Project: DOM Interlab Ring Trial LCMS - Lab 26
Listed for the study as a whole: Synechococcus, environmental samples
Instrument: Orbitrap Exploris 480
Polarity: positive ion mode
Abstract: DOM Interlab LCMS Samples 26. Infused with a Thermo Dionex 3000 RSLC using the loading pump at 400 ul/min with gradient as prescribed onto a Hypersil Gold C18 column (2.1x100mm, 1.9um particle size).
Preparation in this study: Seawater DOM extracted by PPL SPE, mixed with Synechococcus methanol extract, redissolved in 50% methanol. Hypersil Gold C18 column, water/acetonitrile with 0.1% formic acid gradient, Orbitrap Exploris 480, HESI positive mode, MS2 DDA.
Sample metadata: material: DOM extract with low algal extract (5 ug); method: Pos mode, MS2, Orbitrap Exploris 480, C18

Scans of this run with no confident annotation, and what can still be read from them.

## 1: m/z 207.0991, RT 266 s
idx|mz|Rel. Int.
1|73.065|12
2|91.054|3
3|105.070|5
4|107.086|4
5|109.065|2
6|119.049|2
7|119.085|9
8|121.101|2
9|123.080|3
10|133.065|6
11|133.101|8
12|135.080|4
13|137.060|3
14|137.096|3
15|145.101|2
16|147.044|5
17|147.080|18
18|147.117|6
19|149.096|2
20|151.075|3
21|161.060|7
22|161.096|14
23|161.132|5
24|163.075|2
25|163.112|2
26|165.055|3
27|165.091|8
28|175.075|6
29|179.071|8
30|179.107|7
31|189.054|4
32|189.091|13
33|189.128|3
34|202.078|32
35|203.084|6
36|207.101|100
Best ion formula, uncertain: C10H16NaO3+.

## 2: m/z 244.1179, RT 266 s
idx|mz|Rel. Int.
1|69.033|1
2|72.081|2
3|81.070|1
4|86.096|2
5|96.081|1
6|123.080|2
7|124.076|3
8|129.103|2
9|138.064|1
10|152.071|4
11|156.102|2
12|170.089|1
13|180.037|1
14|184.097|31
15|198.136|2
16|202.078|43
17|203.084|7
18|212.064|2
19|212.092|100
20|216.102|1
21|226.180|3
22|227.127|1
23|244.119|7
Likely formula C11H17NO5 ([M+H]+, ion C11H18NO5+). Class: Carboxylic acids and derivatives. A better scan would help confirm this.
Peak assignments: 152.071 C8H10NO2+ loss of C3H8O3; 184.097 C9H14NO3+ loss of C2H4O2; 212.092 C10H14NO4+ loss of CH4O; 244.119 precursor

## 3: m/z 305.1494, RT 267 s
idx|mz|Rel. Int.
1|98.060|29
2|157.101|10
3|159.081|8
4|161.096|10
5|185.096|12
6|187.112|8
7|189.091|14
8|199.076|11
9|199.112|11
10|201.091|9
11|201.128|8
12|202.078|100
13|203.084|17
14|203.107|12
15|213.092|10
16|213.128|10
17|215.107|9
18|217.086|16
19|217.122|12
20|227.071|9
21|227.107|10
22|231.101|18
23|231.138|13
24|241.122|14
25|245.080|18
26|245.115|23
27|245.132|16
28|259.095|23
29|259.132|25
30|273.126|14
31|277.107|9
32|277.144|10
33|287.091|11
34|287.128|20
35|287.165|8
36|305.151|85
Best ion formula, uncertain: C16H21N2O4+. A better scan would help confirm this.

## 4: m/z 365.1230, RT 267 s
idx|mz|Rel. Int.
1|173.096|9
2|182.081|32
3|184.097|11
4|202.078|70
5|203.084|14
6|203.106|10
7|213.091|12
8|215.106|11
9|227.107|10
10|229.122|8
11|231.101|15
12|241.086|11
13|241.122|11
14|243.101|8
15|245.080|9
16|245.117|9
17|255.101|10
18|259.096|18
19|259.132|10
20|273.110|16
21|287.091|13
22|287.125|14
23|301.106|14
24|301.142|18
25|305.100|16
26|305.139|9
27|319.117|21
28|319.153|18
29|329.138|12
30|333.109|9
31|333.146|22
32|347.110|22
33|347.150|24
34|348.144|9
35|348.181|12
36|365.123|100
Best ion formula, uncertain: C18H21O8+. This ion alone may not settle the call.
Peak assignments: 173.096 C12H13O+; 203.106 C13H15O2+; 213.091 C14H13O2+; 215.106 C14H15O2+; 227.107 C15H15O2+; 229.122 C15H17O2+; 231.101 C14H15O3+; 241.086 C15H13O3+; 241.122 C16H17O2+; 243.101 C15H15O3+; 245.080 C14H13O4+; 245.117 C15H17O3+; 255.101 C16H15O3+; 259.096 C15H15O4+; 259.132 C16H19O3+; 287.091 C16H15O5+ loss of C2H6O3; 319.117 C17H19O6+ loss of CH2O2; 365.123 precursor

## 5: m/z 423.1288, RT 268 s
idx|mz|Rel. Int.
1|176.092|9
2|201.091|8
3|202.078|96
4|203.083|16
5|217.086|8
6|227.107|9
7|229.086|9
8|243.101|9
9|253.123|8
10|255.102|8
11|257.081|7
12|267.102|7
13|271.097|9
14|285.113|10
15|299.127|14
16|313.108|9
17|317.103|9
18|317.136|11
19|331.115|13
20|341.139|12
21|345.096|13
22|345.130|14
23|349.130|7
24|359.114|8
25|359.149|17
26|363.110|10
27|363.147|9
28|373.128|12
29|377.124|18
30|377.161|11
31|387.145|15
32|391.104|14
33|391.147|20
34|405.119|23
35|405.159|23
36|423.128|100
Precursor loses H2O to 405.119, CH2O2 to 377.124.

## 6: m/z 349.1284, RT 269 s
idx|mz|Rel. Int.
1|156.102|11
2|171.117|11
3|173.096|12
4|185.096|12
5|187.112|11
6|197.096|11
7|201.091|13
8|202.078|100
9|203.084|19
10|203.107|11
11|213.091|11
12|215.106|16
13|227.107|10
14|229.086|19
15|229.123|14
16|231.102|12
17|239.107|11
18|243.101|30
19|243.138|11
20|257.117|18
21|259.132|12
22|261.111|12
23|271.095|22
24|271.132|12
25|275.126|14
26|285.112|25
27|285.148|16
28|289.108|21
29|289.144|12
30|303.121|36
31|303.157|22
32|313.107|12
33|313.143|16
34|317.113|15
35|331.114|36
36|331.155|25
Likely formula C18H20O7 ([M+H]+, ion C18H21O7+).
Peak assignments: 171.117 C13H15+; 173.096 C12H13O+; 185.096 C13H13O+; 187.112 C13H15O+; 197.096 C14H13O+; 201.091 C13H13O2+; 203.107 C13H15O2+; 213.091 C14H13O2+; 215.106 C14H15O2+; 227.107 C15H15O2+; 229.086 C14H13O3+; 229.123 C15H17O2+; 231.102 C14H15O3+; 239.107 C16H15O2+; 243.101 C15H15O3+; 243.138 C16H19O2+; 257.117 C16H17O3+ loss of C2H4O4; 259.132 C16H19O3+ loss of C2H2O4; 261.111 C15H17O4+ loss of C3H4O3; 271.132 C17H19O3+ loss of CH2O4; 285.112 C17H17O4+ loss of CH2O2 + H2O; 289.108 C16H17O5+ loss of C2H4O2; 313.107 C18H17O5+ loss of 2 H2O

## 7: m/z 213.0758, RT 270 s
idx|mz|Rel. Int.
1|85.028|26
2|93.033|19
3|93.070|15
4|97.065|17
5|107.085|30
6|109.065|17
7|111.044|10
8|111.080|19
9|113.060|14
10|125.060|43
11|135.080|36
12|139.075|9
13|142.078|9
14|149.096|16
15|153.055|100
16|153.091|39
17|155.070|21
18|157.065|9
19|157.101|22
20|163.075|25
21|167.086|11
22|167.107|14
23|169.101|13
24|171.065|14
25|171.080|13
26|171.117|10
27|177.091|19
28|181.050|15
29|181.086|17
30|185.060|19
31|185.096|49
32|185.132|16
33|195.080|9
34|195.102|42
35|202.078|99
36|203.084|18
Best ion formula, uncertain: C10H13O5+.
Peak assignments: 85.028 C4H5O2+; 93.033 C6H5O+; 93.070 C7H9+; 97.065 C6H9O+; 107.085 C8H11+; 109.065 C7H9O+; 111.044 C6H7O2+; 111.080 C7H11O+; 113.060 C6H9O2+; 125.060 C7H9O2+ loss of C3H4O3; 135.080 C9H11O+ loss of CH2O4; 139.075 C8H11O2+ loss of C2H2O3; 153.055 C8H9O3+ loss of C2H4O2; 155.070 C8H11O3+ loss of C2H2O2; 171.065 C8H11O4+ loss of C2H2O; 181.050 C9H9O4+ loss of CH4O

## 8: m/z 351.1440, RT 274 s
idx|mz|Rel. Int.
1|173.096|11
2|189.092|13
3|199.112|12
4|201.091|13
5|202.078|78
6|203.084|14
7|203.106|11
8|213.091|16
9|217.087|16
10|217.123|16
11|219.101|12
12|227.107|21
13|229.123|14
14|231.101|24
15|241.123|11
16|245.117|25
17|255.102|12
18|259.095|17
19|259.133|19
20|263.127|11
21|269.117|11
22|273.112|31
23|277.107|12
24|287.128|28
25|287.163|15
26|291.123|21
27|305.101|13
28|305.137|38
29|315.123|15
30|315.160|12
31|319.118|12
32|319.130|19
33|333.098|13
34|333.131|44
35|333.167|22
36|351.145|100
Likely formula C18H22O7 ([M+H]+, ion C18H23O7+).
Peak assignments: 173.096 C12H13O+; 189.092 C12H13O2+; 199.112 C14H15O+; 201.091 C13H13O2+; 203.106 C13H15O2+; 213.091 C14H13O2+; 217.087 C13H13O3+; 217.123 C14H17O2+; 219.101 C13H15O3+; 227.107 C15H15O2+; 229.123 C15H17O2+; 231.101 C14H15O3+; 241.123 C16H17O2+; 245.117 C15H17O3+; 255.102 C16H15O3+ loss of C2H8O4; 259.133 C16H19O3+ loss of C2H4O4; 263.127 C15H19O4+ loss of C3H4O3; 269.117 C17H17O3+ loss of CH6O4; 273.112 C16H17O4+ loss of C2H6O3; 277.107 C15H17O5+ loss of C3H6O2; 287.128 C17H19O4+ loss of CH2O2 + H2O; 291.123 C16H19O5+ loss of C2H4O2; 305.101 C16H17O6+ loss of C2H6O; 315.123 C18H19O5+ loss of 2 H2O; 319.118 C17H19O6+ loss of CH4O; 351.145 precursor

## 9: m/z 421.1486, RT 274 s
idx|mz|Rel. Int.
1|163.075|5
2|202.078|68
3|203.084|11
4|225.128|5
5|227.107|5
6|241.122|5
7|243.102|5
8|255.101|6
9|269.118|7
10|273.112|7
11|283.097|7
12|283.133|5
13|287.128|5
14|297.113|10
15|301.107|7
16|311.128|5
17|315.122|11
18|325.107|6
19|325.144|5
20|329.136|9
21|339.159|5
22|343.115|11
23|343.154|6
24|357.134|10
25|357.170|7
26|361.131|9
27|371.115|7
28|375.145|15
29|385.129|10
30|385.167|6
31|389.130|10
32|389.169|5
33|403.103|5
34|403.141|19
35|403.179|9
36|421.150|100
Likely formula C21H24O9 ([M+H]+, ion C21H25O9+).
Peak assignments: 163.075 C10H11O2+; 225.128 C16H17O+; 227.107 C15H15O2+; 241.122 C16H17O2+; 243.102 C15H15O3+; 255.101 C16H15O3+; 269.118 C17H17O3+; 273.112 C16H17O4+; 283.097 C17H15O4+; 283.133 C18H19O3+; 287.128 C17H19O4+; 297.113 C18H17O4+; 301.107 C17H17O5+; 311.128 C19H19O4+; 315.122 C18H19O5+; 325.107 C19H17O5+ loss of C2H8O4; 343.154 C20H23O5+ loss of CH2O4; 357.134 C20H21O6+ loss of CH2O2 + H2O; 385.129 C21H21O7+ loss of 2 H2O; 421.150 precursor

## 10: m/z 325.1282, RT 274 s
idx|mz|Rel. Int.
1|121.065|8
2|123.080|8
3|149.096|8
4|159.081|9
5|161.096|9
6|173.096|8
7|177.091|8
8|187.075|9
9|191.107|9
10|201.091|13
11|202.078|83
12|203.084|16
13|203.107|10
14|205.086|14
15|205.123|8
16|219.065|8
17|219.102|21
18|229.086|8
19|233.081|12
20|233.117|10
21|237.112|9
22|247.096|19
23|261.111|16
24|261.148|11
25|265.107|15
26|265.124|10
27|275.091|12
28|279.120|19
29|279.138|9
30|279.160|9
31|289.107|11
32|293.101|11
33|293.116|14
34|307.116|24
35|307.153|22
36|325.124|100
Precursor loses 2 H2O to 289.107, C2H4O2 to 265.107, CH2O2 + H2O to 261.111. Ranked ion formulas (unconfirmed): C16H21O7+ (49% of fragment height). The first would be C16H20O7 as [M+H]+. Assuming C16H21O7+: assigned ions: 289.107 C16H17O5+, 275.091 C15H15O5+, 265.107 C14H17O5+, 261.111 C15H17O4+, 247.096 C14H15O4+, 237.112 C13H17O4+, 233.117 C14H17O3+, 233.081 C13H13O4+, 229.086 C14H13O3+, 219.102 C13H15O3+, 219.065 C12H11O4+, 205.123 C13H17O2+, 205.086 C12H13O3+, 203.107 C13H15O2+, 201.091 C13H13O2+, 191.107 C12H15O2+, 187.075 C12H11O2+, 177.091 C11H13O2+, 173.096 C12H13O+, 161.096 C11H13O+, 159.081 C11H11O+, 149.096 C10H13O+, 121.065 C8H9O+.

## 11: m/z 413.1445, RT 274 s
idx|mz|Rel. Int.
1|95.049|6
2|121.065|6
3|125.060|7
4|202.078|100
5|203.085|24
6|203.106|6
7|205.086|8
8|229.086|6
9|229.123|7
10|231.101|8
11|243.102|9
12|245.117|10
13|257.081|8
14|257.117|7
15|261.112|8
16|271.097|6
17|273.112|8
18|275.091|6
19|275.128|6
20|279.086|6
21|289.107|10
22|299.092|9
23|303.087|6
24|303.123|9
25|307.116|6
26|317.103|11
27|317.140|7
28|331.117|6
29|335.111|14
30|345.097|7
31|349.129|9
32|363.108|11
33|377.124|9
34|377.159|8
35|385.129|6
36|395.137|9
Likely formula C19H24O10 ([M+H]+, ion C19H25O10+).
Peak assignments: 95.049 C6H7O+; 121.065 C8H9O+; 125.060 C7H9O2+; 203.106 C13H15O2+; 205.086 C12H13O3+; 229.086 C14H13O3+; 229.123 C15H17O2+; 231.101 C14H15O3+; 243.102 C15H15O3+; 245.117 C15H17O3+; 257.117 C16H17O3+; 261.112 C15H17O4+; 271.097 C16H15O4+; 273.112 C16H17O4+; 275.091 C15H15O5+; 275.128 C16H19O4+; 279.086 C14H15O6+; 289.107 C16H17O5+; 299.092 C17H15O5+; 303.123 C17H19O5+; 317.103 C17H17O6+ loss of C2H8O4; 331.117 C18H19O6+ loss of CH6O4; 345.097 C18H17O7+ loss of CH8O3; 349.129 C18H21O7+ loss of CH2O2 + H2O; 363.108 C18H19O8+ loss of CH6O2; 377.124 C19H21O8+ loss of 2 H2O

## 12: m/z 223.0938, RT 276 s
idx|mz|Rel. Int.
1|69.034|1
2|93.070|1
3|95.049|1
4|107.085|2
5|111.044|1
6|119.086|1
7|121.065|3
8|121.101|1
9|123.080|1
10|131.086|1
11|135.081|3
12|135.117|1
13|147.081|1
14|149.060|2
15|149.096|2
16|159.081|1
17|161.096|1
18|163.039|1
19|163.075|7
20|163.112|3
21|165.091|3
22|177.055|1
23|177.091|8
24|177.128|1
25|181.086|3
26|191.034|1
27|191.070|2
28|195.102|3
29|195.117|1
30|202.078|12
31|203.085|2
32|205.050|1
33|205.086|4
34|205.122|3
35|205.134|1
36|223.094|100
Likely formula C10H16O4 ([M+Na]+, ion C10H16NaO4+).

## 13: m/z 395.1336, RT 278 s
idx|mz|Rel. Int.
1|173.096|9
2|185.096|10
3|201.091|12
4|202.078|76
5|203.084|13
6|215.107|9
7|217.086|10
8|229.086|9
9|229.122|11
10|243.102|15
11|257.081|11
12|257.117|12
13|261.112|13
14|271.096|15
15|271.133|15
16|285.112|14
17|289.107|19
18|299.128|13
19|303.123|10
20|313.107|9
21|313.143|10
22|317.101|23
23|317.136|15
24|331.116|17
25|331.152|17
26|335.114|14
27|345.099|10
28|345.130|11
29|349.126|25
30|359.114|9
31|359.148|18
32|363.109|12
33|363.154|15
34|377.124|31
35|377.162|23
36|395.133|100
Likely formula C19H22O9 ([M+H]+, ion C19H23O9+).
Peak assignments: 173.096 C12H13O+; 185.096 C13H13O+; 201.091 C13H13O2+; 215.107 C14H15O2+; 217.086 C13H13O3+; 229.086 C14H13O3+; 229.122 C15H17O2+; 243.102 C15H15O3+; 257.081 C15H13O4+; 257.117 C16H17O3+; 261.112 C15H17O4+; 271.096 C16H15O4+; 271.133 C17H19O3+; 285.112 C17H17O4+; 289.107 C16H17O5+; 299.128 C18H19O4+ loss of CH4O5; 303.123 C17H19O5+ loss of C2H4O4; 313.107 C18H17O5+ loss of CH6O4; 395.133 precursor

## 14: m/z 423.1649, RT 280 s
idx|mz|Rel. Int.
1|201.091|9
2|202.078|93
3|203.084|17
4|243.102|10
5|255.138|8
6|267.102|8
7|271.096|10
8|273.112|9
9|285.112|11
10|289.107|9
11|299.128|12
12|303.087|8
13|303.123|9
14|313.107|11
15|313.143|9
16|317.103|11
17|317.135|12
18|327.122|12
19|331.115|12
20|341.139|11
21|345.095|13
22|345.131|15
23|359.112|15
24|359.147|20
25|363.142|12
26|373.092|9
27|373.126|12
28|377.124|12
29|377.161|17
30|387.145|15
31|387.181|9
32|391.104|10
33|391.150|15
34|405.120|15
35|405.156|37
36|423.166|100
Likely formula C21H26O9 ([M+H]+, ion C21H27O9+).

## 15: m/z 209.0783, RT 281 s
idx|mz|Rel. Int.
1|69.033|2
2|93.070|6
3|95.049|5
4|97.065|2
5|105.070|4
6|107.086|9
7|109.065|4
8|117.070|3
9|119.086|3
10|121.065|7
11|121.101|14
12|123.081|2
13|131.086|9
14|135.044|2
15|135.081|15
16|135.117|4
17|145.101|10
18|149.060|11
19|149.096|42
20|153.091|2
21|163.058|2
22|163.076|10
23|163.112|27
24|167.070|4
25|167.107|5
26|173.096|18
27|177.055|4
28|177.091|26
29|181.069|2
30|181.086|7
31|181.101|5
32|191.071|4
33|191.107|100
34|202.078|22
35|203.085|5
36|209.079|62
Best ion formula, uncertain: C9H14NaO4+. Some main peaks are unassigned, so the spectrum may be mixed.

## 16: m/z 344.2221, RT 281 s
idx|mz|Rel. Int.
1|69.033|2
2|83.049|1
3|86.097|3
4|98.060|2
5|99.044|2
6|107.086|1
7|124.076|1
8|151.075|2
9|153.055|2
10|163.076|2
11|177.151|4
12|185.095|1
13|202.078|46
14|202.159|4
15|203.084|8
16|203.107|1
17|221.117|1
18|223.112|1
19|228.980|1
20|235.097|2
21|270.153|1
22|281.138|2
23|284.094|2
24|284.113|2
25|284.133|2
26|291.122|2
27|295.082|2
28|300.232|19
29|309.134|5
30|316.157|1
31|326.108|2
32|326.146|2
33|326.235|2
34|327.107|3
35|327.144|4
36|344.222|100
Composition C21H30NO3+; not identified further. A better scan would help confirm this.
